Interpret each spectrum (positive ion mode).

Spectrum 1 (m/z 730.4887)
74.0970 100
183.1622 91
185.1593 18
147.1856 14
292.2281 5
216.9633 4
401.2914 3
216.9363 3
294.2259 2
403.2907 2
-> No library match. Tentative formulas, best first: C42H68NO9+ 0.55. Top candidate: [M+H]+ of C42H67NO9. Low-mass fragments fit 74.0970 C4H12N+. Retention time: 9.2 min.

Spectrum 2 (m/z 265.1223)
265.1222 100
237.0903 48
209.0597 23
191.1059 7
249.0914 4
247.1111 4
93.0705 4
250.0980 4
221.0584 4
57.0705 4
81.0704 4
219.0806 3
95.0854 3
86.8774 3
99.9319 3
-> Peaks explained: 249.0914 C17H13O2+, 209.0597 C14H9O2+, 93.0705 C7H9+. C18H17O2+; most likely C18H16O2 as [M+H]+. No structure assigned. Retention time: 9.6 min.

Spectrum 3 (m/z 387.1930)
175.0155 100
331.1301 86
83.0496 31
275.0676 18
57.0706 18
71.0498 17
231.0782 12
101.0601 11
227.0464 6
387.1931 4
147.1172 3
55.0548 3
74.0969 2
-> Fragments: 331.1301 C17H19N2O5+, 275.0676 C13H11N2O5+, 83.0496 C5H7O+. Ion formula probably C21H27N2O5+. (p = 0.75). Retention time: 9.1 min.

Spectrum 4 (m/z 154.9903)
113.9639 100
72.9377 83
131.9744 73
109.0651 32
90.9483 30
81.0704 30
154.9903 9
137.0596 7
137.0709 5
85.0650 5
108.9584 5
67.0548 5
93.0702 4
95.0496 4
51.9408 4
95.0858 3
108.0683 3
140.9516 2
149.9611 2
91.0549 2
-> Probably not a sample metabolite as such: iron adduct ion, FeC4H7N2O+. (p = 0.93). Retention time: 9.3 min.

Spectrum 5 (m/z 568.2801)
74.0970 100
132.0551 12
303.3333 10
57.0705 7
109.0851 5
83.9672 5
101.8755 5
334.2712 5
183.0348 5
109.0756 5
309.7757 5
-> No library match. No formula scored well. Low-mass fragments fit 74.0970 C4H12N+, 57.0705 C4H9+. Retention time: 9.4 min.

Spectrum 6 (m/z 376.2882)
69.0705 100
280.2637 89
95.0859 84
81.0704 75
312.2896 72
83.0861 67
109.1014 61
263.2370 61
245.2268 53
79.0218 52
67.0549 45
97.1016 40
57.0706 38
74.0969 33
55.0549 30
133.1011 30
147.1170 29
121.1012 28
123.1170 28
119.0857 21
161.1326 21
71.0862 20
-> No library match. No formula scored well. Low-mass fragments fit 133.1011 C10H13+, 109.1014 C8H13+, 97.1016 C7H13+, 95.0859 C7H11+, 83.0861 C6H11+, 81.0704 C6H9+, 74.0969 C4H12N+, 67.0549 C5H7+. Retention time: 9.4 min.

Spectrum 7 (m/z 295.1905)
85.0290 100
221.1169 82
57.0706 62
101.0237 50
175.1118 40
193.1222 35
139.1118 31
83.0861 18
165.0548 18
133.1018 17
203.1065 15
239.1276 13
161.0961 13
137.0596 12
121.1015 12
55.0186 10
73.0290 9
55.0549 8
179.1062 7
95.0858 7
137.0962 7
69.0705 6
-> Fragments: 221.1169 C13H17O3+, 85.0290 C4H5O2+, 57.0706 C4H9+. C17H27O4+; most likely C17H26O4 as [M+H]+. No structure assigned. (p = 0.88). Retention time: 9.2 min.

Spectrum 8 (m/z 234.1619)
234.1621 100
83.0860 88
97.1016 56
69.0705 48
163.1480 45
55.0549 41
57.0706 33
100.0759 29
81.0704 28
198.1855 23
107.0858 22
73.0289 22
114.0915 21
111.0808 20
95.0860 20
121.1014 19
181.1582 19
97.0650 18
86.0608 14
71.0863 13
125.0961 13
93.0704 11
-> Ion formula probably C12H25ClNO+. (p = 0.54). Retention time: 9.4 min.
Candidates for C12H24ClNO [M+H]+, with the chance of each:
12-chlorododecanamide, NC(=O)CCCCCCCCCCCCl (0.37)
not listed (0.63)

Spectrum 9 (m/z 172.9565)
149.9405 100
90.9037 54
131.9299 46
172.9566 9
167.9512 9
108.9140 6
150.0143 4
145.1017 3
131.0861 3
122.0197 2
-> Likely inorganic or metal-containing ion. (p = 0.80). Retention time: 9.5 min.

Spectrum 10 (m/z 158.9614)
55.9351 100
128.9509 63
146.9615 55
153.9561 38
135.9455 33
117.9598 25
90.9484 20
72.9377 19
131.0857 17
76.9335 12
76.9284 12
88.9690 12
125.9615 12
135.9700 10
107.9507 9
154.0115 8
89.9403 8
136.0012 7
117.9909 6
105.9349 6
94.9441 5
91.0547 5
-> Likely inorganic or metal-containing ion. (p = 0.80). Retention time: 9.5 min.

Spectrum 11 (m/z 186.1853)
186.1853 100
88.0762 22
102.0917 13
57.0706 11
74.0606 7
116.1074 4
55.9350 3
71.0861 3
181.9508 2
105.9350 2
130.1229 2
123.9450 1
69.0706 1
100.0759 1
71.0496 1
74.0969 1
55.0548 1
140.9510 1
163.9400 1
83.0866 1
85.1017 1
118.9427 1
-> Assigned ions: 116.1074 C6H14NO+, 102.0917 C5H12NO+, 88.0762 C4H10NO+, 74.0606 C3H8NO+, 71.0861 C5H11+, 57.0706 C4H9+. Likely undecanamide, CCCCCCCCCCC(N)=O or a close isomer (C11H23NO, [M+H]+). Likely class: Fatty Acyls. (p = 0.73). Retention time: 9.2 min.
Candidates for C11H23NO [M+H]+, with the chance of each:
undecanamide, CCCCCCCCCCC(N)=O (0.73)
not listed (0.27)

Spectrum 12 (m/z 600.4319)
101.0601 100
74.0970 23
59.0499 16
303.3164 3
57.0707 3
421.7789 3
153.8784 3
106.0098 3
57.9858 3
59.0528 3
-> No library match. Tentative formulas, best first: C29H62NO11+ 0.64. Under C29H62NO11+: fragment formulas: 101.0601 C5H9O2+, 59.0499 C3H7O+. Retention time: 9.3 min.

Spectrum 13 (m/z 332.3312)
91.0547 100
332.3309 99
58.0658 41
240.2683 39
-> Likely Benzyl-dimethyl-tetradecylammonium, CCCCCCCCCCCCCC[N+](C)(C)Cc1ccccc1 or a close isomer (C23H42N, [M]+). Likely class: Benzene and substituted derivatives. (p = 0.81). Retention time: 9.5 min.
Candidates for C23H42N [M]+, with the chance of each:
Benzyl-dimethyl-tetradecylammonium, CCCCCCCCCCCCCC[N+](C)(C)Cc1ccccc1 (0.81)
not listed (0.19)

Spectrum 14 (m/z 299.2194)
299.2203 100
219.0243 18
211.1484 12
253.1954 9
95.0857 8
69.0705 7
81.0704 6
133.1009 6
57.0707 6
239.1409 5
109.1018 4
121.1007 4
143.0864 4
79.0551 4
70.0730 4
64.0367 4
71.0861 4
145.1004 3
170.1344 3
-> Ion formula C15H32NaO4+; adduct and structure open. This ion alone may not settle the call. Retention time: 9.6 min.

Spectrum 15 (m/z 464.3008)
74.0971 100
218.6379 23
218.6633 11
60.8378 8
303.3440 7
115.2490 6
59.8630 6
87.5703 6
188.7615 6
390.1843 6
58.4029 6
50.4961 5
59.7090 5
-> Ion formula C26H42NO6+; adduct and structure open. (p = 0.95). Retention time: 9.2 min.

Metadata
Source given for the study: environmental samples
Mass spectrometer: Q Exactive
Method: LC-MS/MS positive mode, Q Exactive
Setting: CTD cast seawater
Material: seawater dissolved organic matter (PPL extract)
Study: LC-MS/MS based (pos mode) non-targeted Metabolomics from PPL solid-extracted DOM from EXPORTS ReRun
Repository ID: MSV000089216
